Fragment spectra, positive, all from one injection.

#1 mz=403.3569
403.3550 : 999 <precursor> | 205.1944 : 410 <C15H25+> | 385.3418 : 332 <C27H45O+> | 109.1007 : 166 <C8H13+> | 163.1444 : 105
206.1990 : 103 | 95.0864 : 100 <C7H11+> | 386.3514 : 96 | 111.0825 : 71 | 149.1307 : 65
191.1775 : 64 | 221.1885 : 58 <C15H25O+> | 179.1406 : 55 <C12H19O+> | 387.3280 : 52 <C26H43O2+> | 123.1147 : 49
275.2359 : 47 <C19H31O+> | 185.1517 : 45 <C11H21O2+> | 137.1301 : 42 | 181.1561 : 42 | 184.0706 : 41
217.1886 : 41 | 386.3037 : 37 | 193.1569 : 37 <C13H21O+> | 307.2599 : 36 <C20H35O2+> | 369.3073 : 33
121.1019 : 32 | 175.1539 : 31 | 208.1762 : 31
What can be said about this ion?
Ion C27H47O2+, likely [M+H]+ of C27H46O2; structure open. Retention time: 692 s.

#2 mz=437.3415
437.3381 : 999 <precursor> | 419.3291 : 136 <C30H43O+> | 323.2702 : 58 <C24H35+> | 217.1930 : 52 <C16H25+> | 421.3227 : 35
147.1181 : 34 <C11H15+> | 401.3224 : 31 <C30H41+> | 311.2716 : 31 <C23H35+> | 109.1033 : 30 | 219.1369 : 29 <C14H19O2+>
420.3326 : 29 | 297.2031 : 29 | 119.0849 : 28 <C9H11+> | 145.1004 : 28 <C11H13+> | 205.1955 : 28 <C15H25+>
123.1161 : 27 | 205.1537 : 27 | 285.1829 : 26 <C19H25O2+> | 159.1154 : 26 <C12H15+> | 255.1534 : 26
311.2183 : 24 | 324.2740 : 23 | 285.2084 : 23 | 241.1425 : 23 | 213.1635 : 23 <C16H21+>
419.2911 : 23 | 203.1795 : 23 | 135.1160 : 22
Annotation?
Ion formula probably C30H45O2+. Retention time: 693 s.

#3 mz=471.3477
471.3459 : 999 <precursor> | 453.3359 : 939 <C30H45O3+> | 454.3398 : 675 | 455.3481 : 665 | 437.3397 : 560
427.3544 : 288 <C29H47O2+> | 435.3253 : 285 <C30H43O2+> | 426.3707 : 184 | 411.3254 : 128 <C28H43O2+> | 425.3371 : 121 <C29H45O2+>
205.1953 : 107 <C15H25+> | 217.1962 : 106 <C16H25+> | 436.3272 : 100 | 191.1811 : 88 | 419.3233 : 83
177.1652 : 82 | 203.1776 : 76 | 95.0852 : 72 <C7H11+> | 163.1472 : 66 | 205.1578 : 61 <C14H21O+>
121.1011 : 59 | 215.1802 : 58 <C16H23+> | 109.1004 : 58 <C8H13+> | 177.1287 : 57 <C12H17O+> | 135.1148 : 56
189.1633 : 55 | 201.1618 : 54 <C15H21+> | 175.1469 : 50 <C13H19+>
Best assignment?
Ion C30H47O4+, likely [M+H]+ of C30H46O4; structure open. Retention time: 694 s.

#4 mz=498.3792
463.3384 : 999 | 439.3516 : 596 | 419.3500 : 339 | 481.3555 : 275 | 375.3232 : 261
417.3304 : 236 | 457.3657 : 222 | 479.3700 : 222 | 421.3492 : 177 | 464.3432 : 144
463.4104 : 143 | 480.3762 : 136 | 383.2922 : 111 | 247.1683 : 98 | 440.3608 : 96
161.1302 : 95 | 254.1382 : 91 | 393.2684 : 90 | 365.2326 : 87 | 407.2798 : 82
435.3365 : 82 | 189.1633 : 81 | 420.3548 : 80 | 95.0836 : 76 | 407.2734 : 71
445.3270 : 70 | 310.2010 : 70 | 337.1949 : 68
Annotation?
Mass differences fit NH3 to 481.3555, H2O + NH3 to 463.3384. Formula: undetermined. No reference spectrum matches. Retention time: 697 s.

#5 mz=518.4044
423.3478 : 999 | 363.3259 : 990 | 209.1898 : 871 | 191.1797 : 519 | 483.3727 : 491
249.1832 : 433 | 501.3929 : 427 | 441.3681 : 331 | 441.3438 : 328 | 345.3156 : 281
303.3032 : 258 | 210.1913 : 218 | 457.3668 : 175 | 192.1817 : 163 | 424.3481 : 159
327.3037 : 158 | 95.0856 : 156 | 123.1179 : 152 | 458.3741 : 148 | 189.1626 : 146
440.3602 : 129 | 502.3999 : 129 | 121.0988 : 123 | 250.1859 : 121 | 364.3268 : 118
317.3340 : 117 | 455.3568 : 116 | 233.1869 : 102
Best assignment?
Mass differences fit C6H6 to 440.3602. Formula: undetermined. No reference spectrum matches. Retention time: 698 s.

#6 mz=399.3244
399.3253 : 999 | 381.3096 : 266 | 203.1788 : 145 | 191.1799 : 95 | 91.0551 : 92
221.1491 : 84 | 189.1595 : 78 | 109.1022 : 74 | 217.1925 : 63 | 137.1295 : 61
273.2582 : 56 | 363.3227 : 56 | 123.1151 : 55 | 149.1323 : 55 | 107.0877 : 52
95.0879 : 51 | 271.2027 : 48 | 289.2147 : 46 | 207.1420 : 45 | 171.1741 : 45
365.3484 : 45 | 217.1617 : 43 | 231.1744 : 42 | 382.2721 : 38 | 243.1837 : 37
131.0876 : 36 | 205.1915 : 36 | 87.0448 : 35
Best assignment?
Ion formula probably C27H43O2+. Retention time: 700 s.

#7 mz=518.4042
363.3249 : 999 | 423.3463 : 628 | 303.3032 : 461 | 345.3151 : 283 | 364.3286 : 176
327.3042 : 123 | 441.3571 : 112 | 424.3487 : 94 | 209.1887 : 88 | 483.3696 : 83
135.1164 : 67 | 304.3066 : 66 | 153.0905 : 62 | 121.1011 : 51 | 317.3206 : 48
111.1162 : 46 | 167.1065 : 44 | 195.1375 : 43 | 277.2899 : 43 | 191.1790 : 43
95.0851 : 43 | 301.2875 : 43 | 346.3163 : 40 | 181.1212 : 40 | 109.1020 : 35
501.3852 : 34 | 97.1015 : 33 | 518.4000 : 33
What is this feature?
Ion formula probably C28H56NO7+. This scan alone may not settle the call. Some main peaks are unassigned, so the spectrum may be mixed. Retention time: 701 s.

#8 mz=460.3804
443.3509 : 999 <C29H47O3+> | 425.3412 : 947 <C29H45O2+> | 460.3774 : 471 <precursor> | 442.3724 : 292 | 424.3266 : 256
424.3649 : 230 | 444.3531 : 182 | 441.3682 : 174 | 191.1804 : 165 | 177.1618 : 133
426.3469 : 129 | 423.3700 : 126 | 217.1961 : 118 <C16H25+> | 203.1788 : 97 | 205.1971 : 92 <C15H25+>
147.1187 : 85 | 109.0982 : 82 | 163.1486 : 79 | 233.1938 : 77 | 383.3224 : 76
137.1302 : 69 | 407.3324 : 68 <C29H43O+> | 95.0849 : 59 <C7H11+> | 215.1796 : 58 <C16H23+> | 178.1647 : 55
269.2259 : 54 <C20H29+> | 235.1746 : 50 | 204.1845 : 50
Which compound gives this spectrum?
Ion C29H50NO3+, likely [M+NH4]+ of C29H46O3; structure open. This scan alone may not settle the call. Retention time: 702 s.

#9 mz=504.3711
469.3551 : 999 | 487.3406 : 712 <C30H47O5+> | 504.3716 : 577 <precursor> | 487.3775 : 412 | 453.3405 : 357
213.1123 : 281 <C11H17O4+> | 427.3550 : 234 <C29H47O2+> | 470.3513 : 204 | 423.3690 : 196 | 486.3936 : 184
486.3601 : 175 <C30H48NO4+> | 205.1955 : 163 <C15H25+> | 317.2832 : 148 <C22H37O+> | 313.2720 : 147 <C19H37O3+> | 163.1469 : 145
171.0654 : 141 <C8H11O4+> | 469.4148 : 135 | 249.1882 : 130 | 437.3383 : 128 | 109.1029 : 124 <C8H13+>
488.3462 : 115 | 137.1342 : 110 | 299.2795 : 98 | 219.2058 : 96 | 247.2012 : 93
387.2900 : 93 <C25H39O3+> | 191.1800 : 88 | 188.0934 : 87 <C8H14NO4+>
Which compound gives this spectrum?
Ion formula probably C30H50NO5+. This scan alone may not settle the call. Retention time: 703 s.

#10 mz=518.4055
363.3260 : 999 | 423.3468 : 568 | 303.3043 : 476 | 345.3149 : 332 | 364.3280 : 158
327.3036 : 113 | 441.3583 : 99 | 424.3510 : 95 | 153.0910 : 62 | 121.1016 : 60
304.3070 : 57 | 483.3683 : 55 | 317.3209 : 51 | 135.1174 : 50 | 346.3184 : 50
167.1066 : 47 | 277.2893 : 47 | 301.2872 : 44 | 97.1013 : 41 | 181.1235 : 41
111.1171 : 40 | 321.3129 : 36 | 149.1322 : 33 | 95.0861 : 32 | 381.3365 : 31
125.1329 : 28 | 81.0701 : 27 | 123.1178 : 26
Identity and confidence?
Ion formula probably C28H56NO7+. This scan alone may not settle the call. Some main peaks are unassigned, so the spectrum may be mixed. Retention time: 705 s.

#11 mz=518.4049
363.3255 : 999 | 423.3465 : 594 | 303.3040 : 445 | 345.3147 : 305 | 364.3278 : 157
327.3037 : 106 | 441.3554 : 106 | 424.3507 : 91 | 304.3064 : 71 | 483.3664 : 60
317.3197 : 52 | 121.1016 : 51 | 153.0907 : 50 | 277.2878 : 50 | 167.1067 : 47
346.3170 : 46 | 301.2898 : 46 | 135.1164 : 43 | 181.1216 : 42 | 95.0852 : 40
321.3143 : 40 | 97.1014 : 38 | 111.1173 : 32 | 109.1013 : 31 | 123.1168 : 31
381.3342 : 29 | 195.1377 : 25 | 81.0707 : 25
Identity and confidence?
Ion formula C28H56NO7+; adduct and structure open. This scan alone may not settle the call. Some main peaks are unassigned, so the spectrum may be mixed. Retention time: 706 s.

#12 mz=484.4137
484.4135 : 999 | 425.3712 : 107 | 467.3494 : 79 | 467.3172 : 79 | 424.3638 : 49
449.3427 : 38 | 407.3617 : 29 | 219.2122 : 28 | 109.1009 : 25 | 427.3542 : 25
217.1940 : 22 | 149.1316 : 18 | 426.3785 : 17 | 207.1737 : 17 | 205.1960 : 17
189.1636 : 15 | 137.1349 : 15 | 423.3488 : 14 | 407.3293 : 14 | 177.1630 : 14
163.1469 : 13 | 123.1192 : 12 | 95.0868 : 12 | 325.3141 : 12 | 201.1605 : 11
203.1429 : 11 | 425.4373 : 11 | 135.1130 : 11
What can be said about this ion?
Ion formula probably C32H54NO2+. This ion alone may not settle the call. Retention time: 709 s.

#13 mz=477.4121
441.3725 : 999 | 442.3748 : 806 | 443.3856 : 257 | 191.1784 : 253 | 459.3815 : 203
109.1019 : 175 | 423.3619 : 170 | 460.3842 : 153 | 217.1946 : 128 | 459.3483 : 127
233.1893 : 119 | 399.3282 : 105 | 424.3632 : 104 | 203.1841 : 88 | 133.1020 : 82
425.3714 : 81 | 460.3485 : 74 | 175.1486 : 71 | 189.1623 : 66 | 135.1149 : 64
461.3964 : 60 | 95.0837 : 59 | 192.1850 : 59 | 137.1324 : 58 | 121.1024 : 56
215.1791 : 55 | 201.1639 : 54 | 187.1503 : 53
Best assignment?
Ion C30H54NO3+, likely [M+NH4]+ of C30H50O3; structure open. The selected precursor is its M+1 isotope peak. Retention time: 709 s.

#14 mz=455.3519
455.3514 : 999 <precursor> | 437.3406 : 466 <C30H45O2+> | 438.3461 : 197 | 439.3515 : 153 | 419.3285 : 98 <C30H43O+>
421.3461 : 81 | 205.1936 : 67 <C15H25+> | 201.1620 : 58 <C15H21+> | 191.1788 : 57 | 436.3303 : 55
233.1873 : 53 <C16H25O+> | 177.1649 : 53 | 203.1824 : 53 | 205.1608 : 48 | 251.1642 : 48 <C15H23O3+>
109.1018 : 43 <C8H13+> | 235.1685 : 42 <C15H23O2+> | 95.0858 : 42 <C7H11+> | 123.1178 : 41 | 219.1723 : 40 <C15H23O+>
231.1727 : 38 <C16H23O+> | 409.3435 : 36 <C29H45O+> | 207.1773 : 36 | 107.0864 : 33 <C8H11+> | 137.1332 : 33 <C10H17+>
161.1314 : 33 | 187.1449 : 33 | 159.1171 : 33 <C12H15+>
What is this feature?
Ion C30H47O3+, likely [M+H]+ of C30H46O3; structure open. Retention time: 712 s.

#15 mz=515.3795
515.3739 : 999 <precursor> | 437.3421 : 560 <C30H45O2+> | 455.3508 : 454 <C30H47O3+> | 438.3421 : 338 | 481.3668 : 332
498.3622 : 267 | 497.3604 : 265 <C32H49O4+> | 191.1772 : 259 | 189.1632 : 217 | 439.3605 : 172 <C30H47O2+>
147.1162 : 165 <C11H15+> | 421.3486 : 160 <C30H45O+> | 499.3780 : 159 | 419.3254 : 140 <C30H43O+> | 217.1898 : 128
421.3389 : 125 | 149.1356 : 120 | 135.1175 : 119 | 175.1505 : 101 | 421.3212 : 101
231.1697 : 97 | 203.1765 : 96 | 145.1039 : 88 | 165.1225 : 88 | 187.1497 : 88 <C14H19+>
420.3319 : 88 | 205.1565 : 85 <C14H21O+> | 217.1597 : 80 <C15H21O+>
What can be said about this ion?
Ion formula C32H51O5+; adduct and structure open. This scan alone may not settle the call. Retention time: 712 s.

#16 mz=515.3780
515.3751 : 999 <precursor> | 437.3379 : 598 <C30H45O2+> | 497.3618 : 405 <C32H49O4+> | 455.3475 : 381 <C30H47O3+> | 438.3410 : 380
481.3658 : 344 | 498.3828 : 255 | 457.3615 : 227 <C30H49O3+> | 189.1631 : 225 | 439.3545 : 210 <C30H47O2+>
499.3780 : 186 | 456.3527 : 134 | 88.0779 : 122 | 421.3433 : 118 <C30H45O+> | 187.1524 : 112
419.3318 : 105 <C30H43O+> | 147.1168 : 103 <C11H15+> | 479.3616 : 97 | 109.0994 : 96 <C8H13+> | 191.1813 : 95
161.1344 : 94 | 409.3470 : 94 <C29H45O+> | 482.3695 : 85 | 107.0863 : 77 <C8H11+> | 177.1675 : 76
475.3125 : 75 | 121.1015 : 74 | 175.1404 : 74
Which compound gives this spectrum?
Ion formula probably C32H51O5+. This scan alone may not settle the call. Retention time: 715 s.

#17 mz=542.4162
423.3618 : 999 <C30H47O+> | 483.3820 : 656 <C32H51O3+> | 465.3606 : 505 | 405.3431 : 471 | 387.3266 : 234 <C26H43O2+>
484.3877 : 150 | 88.0755 : 128 <C4H10NO+> | 542.4120 : 117 | 205.1949 : 106 <C15H25+> | 424.3631 : 105
217.1584 : 93 <C15H21O+> | 109.1016 : 90 <C8H13+> | 525.3835 : 69 | 466.3643 : 69 | 201.1640 : 67 <C15H21+>
113.0962 : 64 <C7H13O+> | 406.3445 : 55 | 121.1026 : 47 | 189.1626 : 47 | 507.3779 : 46 <C34H51O3+>
147.1154 : 41 <C11H15+> | 175.1482 : 40 <C13H19+> | 231.2058 : 38 | 191.1807 : 36 | 233.1519 : 36
189.1723 : 36 | 231.1733 : 35 | 423.4402 : 33
What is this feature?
Ion formula probably C34H56NO4+. This scan alone may not settle the call. Retention time: 719 s.

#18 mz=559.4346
524.4103 : 999 | 191.1786 : 758 | 441.3723 : 373 <C30H49O2+> | 217.1964 : 336 <C16H25+> | 135.1178 : 293
88.0761 : 275 | 525.3907 : 265 <C34H53O4+> | 525.4107 : 250 | 243.2094 : 171 <C18H27+> | 425.3801 : 159 <C30H49O+>
120.0898 : 152 | 525.3757 : 135 | 163.1486 : 123 | 103.0942 : 121 | 95.0845 : 116 <C7H11+>
123.1165 : 116 | 189.1648 : 113 | 523.3904 : 113 | 159.1155 : 109 <C12H15+> | 161.1294 : 105
84.0426 : 103 | 203.1788 : 99 | 237.1794 : 99 | 125.0952 : 96 <C8H13O+> | 225.1807 : 90
151.1547 : 86 | 365.3116 : 86 | 313.2835 : 85
Best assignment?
Ion formula probably C35H59O5+. Retention time: 722 s.

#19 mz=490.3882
473.3591 : 999 <C30H49O4+> | 455.3508 : 937 <C30H47O3+> | 490.3846 : 441 <precursor> | 472.3496 : 257 | 191.1792 : 239
437.3403 : 232 <C30H45O2+> | 425.3408 : 229 <C29H45O2+> | 456.3555 : 219 | 205.1948 : 210 <C15H25+> | 471.3440 : 194
109.1019 : 189 <C8H13+> | 405.3504 : 161 | 95.0852 : 153 <C7H11+> | 181.1224 : 150 <C11H17O2+> | 149.1319 : 149
427.3538 : 148 <C29H47O2+> | 203.1783 : 138 | 233.1539 : 124 <C15H21O2+> | 219.2098 : 121 <C16H27+> | 439.3547 : 117
189.1627 : 114 | 474.3625 : 112 | 207.1743 : 107 <C14H23O+> | 133.1007 : 107 <C10H13+> | 423.3548 : 103
171.1024 : 103 <C9H15O3+> | 221.1521 : 97 <C14H21O2+> | 175.1461 : 95 <C13H19+>
Annotation?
Ion formula probably C30H52NO4+. Retention time: 725 s.

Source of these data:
Species: Euphorbia fiherenensis
Acquired on: Maxis II q-TOF
Study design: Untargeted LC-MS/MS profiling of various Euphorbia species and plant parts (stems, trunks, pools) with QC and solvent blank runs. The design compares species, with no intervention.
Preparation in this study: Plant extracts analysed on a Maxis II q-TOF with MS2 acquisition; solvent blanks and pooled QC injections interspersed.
Dataset: Various plant parts
MassIVE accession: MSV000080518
